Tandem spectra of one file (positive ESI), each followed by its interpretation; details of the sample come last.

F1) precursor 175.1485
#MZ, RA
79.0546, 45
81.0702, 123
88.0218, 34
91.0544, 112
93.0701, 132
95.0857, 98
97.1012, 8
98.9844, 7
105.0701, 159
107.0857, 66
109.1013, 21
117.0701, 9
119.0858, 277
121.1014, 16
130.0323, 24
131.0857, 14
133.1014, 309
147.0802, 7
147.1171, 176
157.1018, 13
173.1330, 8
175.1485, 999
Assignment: Fragments with one fitting formula: 147.1171 C11H15+, 133.1014 C10H13+, 121.1014 C9H13+, 119.0858 C9H11+, 109.1013 C8H13+, 107.0857 C8H11+, 105.0701 C8H9+, 95.0857 C7H11+, 93.0701 C7H9+, 91.0544 C7H7+, 81.0702 C6H9+, 79.0546 C6H7+. Often a marker: 91.0544 (benzyl or tropylium); isomers are possible. Formula: undetermined. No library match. Retention 560 s.

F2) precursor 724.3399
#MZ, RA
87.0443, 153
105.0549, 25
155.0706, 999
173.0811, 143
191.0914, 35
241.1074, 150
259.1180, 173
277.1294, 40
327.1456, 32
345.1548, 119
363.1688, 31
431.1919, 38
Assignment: Fragments with one fitting formula: 173.0811 C8H13O4+, 155.0706 C8H11O3+, 87.0443 C4H7O2+. Formula: undetermined. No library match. Retention 562 s.

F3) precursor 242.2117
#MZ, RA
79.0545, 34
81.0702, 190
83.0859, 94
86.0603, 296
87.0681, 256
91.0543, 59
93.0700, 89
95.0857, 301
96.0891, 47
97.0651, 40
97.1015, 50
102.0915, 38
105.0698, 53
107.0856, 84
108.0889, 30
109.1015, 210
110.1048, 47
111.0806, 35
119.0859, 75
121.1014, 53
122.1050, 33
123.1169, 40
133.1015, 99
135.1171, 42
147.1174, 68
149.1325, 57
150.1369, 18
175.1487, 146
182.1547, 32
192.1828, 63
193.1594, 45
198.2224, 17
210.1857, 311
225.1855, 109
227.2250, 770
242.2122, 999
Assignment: Fragments with one fitting formula: 123.1169 C9H15+, 109.1015 C8H13+, 97.1015 C7H13+, 97.0651 C6H9O+, 95.0857 C7H11+, 86.0603 C4H8NO+, 83.0859 C6H11+, 81.0702 C6H9+. Formula: undetermined. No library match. Retention 562 s.

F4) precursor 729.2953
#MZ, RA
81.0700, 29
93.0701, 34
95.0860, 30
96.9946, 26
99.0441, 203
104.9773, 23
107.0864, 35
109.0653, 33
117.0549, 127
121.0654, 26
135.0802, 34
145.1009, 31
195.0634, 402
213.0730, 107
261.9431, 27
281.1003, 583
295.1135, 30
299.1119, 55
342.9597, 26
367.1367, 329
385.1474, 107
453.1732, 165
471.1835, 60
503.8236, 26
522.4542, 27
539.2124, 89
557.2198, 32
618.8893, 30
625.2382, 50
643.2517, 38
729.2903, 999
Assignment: Fragments with one fitting formula: 145.1009 C11H13+, 117.0549 C5H9O3+, 109.0653 C7H9O+, 99.0441 C5H7O2+, 95.0860 C7H11+, 93.0701 C7H9+. Formula: undetermined. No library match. Retention 562 s.

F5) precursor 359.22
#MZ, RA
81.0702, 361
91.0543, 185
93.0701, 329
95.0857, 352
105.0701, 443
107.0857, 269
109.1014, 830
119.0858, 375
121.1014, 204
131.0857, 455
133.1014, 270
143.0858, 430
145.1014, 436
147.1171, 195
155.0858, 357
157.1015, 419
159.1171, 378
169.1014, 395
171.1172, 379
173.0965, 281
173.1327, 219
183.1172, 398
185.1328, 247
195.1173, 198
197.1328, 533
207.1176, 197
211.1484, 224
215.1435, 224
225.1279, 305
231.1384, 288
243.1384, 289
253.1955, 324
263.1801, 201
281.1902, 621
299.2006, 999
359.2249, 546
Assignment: Fragments with one fitting formula: 173.1327 C13H17+, 169.1014 C13H13+, 159.1171 C12H15+, 157.1015 C12H13+, 155.0858 C12H11+, 147.1171 C11H15+, 145.1014 C11H13+, 143.0858 C11H11+, 133.1014 C10H13+, 131.0857 C10H11+, 121.1014 C9H13+, 119.0858 C9H11+, 109.1014 C8H13+, 107.0857 C8H11+, 105.0701 C8H9+, 95.0857 C7H11+, 93.0701 C7H9+, 91.0543 C7H7+, 81.0702 C6H9+. Often a marker: 91.0543 (benzyl or tropylium); isomers are possible. Formula: undetermined. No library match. Retention 564 s.

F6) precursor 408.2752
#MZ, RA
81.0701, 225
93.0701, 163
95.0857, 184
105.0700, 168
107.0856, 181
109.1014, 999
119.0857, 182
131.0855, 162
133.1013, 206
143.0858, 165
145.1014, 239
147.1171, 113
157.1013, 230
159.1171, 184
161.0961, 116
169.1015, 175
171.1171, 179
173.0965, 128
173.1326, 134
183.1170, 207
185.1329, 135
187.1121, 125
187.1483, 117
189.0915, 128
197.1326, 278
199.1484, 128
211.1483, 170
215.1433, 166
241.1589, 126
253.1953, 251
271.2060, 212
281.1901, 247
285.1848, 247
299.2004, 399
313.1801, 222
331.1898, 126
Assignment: Fragments with one fitting formula: 173.1326 C13H17+, 171.1171 C13H15+, 169.1015 C13H13+, 159.1171 C12H15+, 157.1013 C12H13+, 147.1171 C11H15+, 145.1014 C11H13+, 143.0858 C11H11+, 133.1013 C10H13+, 131.0855 C10H11+, 119.0857 C9H11+, 109.1014 C8H13+, 107.0856 C8H11+, 105.0700 C8H9+, 95.0857 C7H11+, 93.0701 C7H9+, 81.0701 C6H9+. Formula: undetermined. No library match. Retention 564 s.

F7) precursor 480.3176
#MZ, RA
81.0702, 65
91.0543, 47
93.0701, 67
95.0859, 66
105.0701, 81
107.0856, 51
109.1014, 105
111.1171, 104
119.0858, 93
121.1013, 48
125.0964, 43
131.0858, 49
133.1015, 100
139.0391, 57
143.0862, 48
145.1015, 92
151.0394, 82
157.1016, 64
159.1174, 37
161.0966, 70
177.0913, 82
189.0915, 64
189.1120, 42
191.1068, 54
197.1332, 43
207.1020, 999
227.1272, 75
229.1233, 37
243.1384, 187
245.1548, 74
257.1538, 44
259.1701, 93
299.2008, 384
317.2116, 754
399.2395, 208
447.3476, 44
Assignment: Fragments with one fitting formula: 157.1016 C12H13+, 145.1015 C11H13+, 139.0391 C7H7O3+, 133.1015 C10H13+, 119.0858 C9H11+, 111.1171 C8H15+, 109.1014 C8H13+, 107.0856 C8H11+, 105.0701 C8H9+, 95.0859 C7H11+, 93.0701 C7H9+, 81.0702 C6H9+. Formula: undetermined. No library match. Retention 565 s.

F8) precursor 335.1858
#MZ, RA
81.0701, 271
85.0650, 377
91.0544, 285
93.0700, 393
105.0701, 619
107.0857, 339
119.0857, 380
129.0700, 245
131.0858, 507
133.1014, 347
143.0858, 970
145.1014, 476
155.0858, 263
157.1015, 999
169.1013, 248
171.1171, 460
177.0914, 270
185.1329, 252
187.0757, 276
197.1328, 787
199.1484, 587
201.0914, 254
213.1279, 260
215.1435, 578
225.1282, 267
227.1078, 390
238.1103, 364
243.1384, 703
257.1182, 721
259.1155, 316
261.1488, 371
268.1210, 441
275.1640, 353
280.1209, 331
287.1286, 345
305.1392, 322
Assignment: Fragments with one fitting formula: 171.1171 C13H15+, 169.1013 C13H13+, 157.1015 C12H13+, 155.0858 C12H11+, 145.1014 C11H13+, 143.0858 C11H11+, 133.1014 C10H13+, 131.0858 C10H11+, 129.0700 C10H9+, 119.0857 C9H11+, 107.0857 C8H11+, 105.0701 C8H9+, 93.0700 C7H9+, 91.0544 C7H7+, 85.0650 C5H9O+, 81.0701 C6H9+. Often a marker: 91.0544 (benzyl or tropylium); isomers are possible. Formula: undetermined. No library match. Retention 567 s.

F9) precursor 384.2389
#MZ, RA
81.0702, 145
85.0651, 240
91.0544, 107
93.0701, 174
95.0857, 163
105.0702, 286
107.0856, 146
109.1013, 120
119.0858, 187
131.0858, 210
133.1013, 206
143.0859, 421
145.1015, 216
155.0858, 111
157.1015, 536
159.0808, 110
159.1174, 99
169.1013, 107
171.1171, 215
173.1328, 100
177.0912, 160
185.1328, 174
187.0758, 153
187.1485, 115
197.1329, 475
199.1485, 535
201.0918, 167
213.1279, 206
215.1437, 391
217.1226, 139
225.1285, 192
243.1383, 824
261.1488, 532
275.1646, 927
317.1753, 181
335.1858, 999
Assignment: Fragments with one fitting formula: 173.1328 C13H17+, 171.1171 C13H15+, 169.1013 C13H13+, 159.1174 C12H15+, 157.1015 C12H13+, 155.0858 C12H11+, 145.1015 C11H13+, 143.0859 C11H11+, 133.1013 C10H13+, 131.0858 C10H11+, 119.0858 C9H11+, 109.1013 C8H13+, 107.0856 C8H11+, 105.0702 C8H9+, 95.0857 C7H11+, 93.0701 C7H9+, 91.0544 C7H7+, 85.0651 C5H9O+, 81.0702 C6H9+. Formula: undetermined. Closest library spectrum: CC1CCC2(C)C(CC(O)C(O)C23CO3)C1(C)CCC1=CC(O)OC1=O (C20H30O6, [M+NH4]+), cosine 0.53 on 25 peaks; too weak to name it. Retention 568 s.

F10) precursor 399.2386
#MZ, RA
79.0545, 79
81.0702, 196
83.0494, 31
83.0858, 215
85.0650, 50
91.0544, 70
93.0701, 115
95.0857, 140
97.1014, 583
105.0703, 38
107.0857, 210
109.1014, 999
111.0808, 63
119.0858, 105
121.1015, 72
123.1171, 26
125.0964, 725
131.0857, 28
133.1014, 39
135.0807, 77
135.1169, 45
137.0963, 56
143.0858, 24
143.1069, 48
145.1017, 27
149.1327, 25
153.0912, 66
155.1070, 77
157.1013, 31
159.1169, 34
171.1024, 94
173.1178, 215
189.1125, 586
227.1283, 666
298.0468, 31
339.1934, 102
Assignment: Fragments with one fitting formula: 173.1178 C9H17O3+, 171.1024 C9H15O3+, 155.1070 C9H15O2+, 137.0963 C9H13O+, 135.0807 C9H11O+, 125.0964 C8H13O+, 121.1015 C9H13+, 119.0858 C9H11+, 111.0808 C7H11O+, 109.1014 C8H13+, 107.0857 C8H11+, 97.1014 C7H13+, 95.0857 C7H11+, 93.0701 C7H9+, 91.0544 C7H7+, 85.0650 C5H9O+, 83.0858 C6H11+, 81.0702 C6H9+, 79.0545 C6H7+. Formula: undetermined. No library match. Retention 568 s.

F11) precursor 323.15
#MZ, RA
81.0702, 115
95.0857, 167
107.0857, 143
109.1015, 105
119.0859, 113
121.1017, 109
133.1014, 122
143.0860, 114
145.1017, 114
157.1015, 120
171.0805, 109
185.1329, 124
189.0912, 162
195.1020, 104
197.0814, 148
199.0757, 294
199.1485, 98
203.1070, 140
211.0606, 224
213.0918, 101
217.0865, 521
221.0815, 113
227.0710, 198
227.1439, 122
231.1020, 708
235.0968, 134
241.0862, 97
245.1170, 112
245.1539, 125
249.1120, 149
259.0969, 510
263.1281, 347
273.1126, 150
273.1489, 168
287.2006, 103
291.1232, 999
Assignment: Fragments with one fitting formula: 157.1015 C12H13+, 145.1017 C11H13+, 143.0860 C11H11+, 133.1014 C10H13+, 121.1017 C9H13+, 119.0859 C9H11+, 109.1015 C8H13+, 107.0857 C8H11+, 95.0857 C7H11+, 81.0702 C6H9+. Formula: undetermined. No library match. Retention 571 s.

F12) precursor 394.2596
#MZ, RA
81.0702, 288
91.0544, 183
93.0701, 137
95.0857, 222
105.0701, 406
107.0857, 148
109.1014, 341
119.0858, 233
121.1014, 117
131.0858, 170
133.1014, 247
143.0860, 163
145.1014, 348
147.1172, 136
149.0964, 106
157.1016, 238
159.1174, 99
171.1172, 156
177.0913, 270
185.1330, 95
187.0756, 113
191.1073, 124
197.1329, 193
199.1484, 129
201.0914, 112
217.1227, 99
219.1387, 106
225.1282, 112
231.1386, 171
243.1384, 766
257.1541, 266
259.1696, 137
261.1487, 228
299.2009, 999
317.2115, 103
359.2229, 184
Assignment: Fragments with one fitting formula: 171.1172 C13H15+, 159.1174 C12H15+, 157.1016 C12H13+, 149.0964 C10H13O+, 147.1172 C11H15+, 145.1014 C11H13+, 143.0860 C11H11+, 133.1014 C10H13+, 131.0858 C10H11+, 121.1014 C9H13+, 119.0858 C9H11+, 109.1014 C8H13+, 107.0857 C8H11+, 105.0701 C8H9+, 95.0857 C7H11+, 93.0701 C7H9+, 91.0544 C7H7+, 81.0702 C6H9+. Often a marker: 91.0544 (benzyl or tropylium); isomers are possible. Formula: undetermined. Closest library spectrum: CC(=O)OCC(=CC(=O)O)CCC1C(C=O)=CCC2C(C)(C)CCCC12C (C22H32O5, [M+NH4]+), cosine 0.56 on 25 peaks; too weak to name it. Retention 574 s.

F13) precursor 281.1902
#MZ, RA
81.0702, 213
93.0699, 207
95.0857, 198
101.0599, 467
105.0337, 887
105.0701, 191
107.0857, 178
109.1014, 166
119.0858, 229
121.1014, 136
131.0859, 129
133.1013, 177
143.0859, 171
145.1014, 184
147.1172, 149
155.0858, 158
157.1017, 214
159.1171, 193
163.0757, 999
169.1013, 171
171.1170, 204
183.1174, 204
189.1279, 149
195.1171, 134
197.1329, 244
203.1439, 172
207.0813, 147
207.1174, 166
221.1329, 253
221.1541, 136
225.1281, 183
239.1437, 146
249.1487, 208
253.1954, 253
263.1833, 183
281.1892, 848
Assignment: Fragments with one fitting formula: 171.1170 C13H15+, 169.1013 C13H13+, 159.1171 C12H15+, 157.1017 C12H13+, 155.0858 C12H11+, 147.1172 C11H15+, 145.1014 C11H13+, 143.0859 C11H11+, 133.1013 C10H13+, 131.0859 C10H11+, 121.1014 C9H13+, 119.0858 C9H11+, 109.1014 C8H13+, 107.0857 C8H11+, 105.0701 C8H9+, 95.0857 C7H11+, 93.0699 C7H9+, 81.0702 C6H9+. Formula: undetermined. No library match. Retention 574 s.

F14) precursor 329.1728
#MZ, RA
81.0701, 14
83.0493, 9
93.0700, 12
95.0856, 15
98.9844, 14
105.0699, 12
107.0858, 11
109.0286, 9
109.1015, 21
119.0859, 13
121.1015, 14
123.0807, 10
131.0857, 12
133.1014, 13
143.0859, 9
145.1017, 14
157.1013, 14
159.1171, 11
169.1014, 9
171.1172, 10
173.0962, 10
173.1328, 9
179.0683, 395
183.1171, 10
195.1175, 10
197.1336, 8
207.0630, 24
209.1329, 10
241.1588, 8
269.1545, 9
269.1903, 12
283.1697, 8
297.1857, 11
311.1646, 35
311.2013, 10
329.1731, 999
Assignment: Fragments with one fitting formula: 109.1015 C8H13+. Formula: undetermined. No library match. Retention 575 s.

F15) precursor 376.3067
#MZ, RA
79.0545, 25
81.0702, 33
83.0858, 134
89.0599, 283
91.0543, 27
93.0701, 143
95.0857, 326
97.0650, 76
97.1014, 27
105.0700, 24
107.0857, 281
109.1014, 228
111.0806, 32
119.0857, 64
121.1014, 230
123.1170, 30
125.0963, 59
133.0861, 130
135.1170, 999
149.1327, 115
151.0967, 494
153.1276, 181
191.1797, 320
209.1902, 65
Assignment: Fragments with one fitting formula: 153.1276 C10H17O+, 151.0967 C6H15O4+, 149.1327 C11H17+, 135.1170 C10H15+, 133.0861 C6H13O3+, 125.0963 C8H13O+, 121.1014 C9H13+, 119.0857 C9H11+, 109.1014 C8H13+, 107.0857 C8H11+, 97.0650 C6H9O+, 95.0857 C7H11+, 93.0701 C7H9+, 89.0599 C4H9O2+, 83.0858 C6H11+. Often a marker: 89.0599 (polyethylene glycol unit); isomers are possible. Formula: undetermined. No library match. Retention 582 s.

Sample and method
Source given for the study: environmental samples
MS platform: Q Exactive
Extract: solid-phase extraction (PPL)
Setting: coral reef, Moorea
Material: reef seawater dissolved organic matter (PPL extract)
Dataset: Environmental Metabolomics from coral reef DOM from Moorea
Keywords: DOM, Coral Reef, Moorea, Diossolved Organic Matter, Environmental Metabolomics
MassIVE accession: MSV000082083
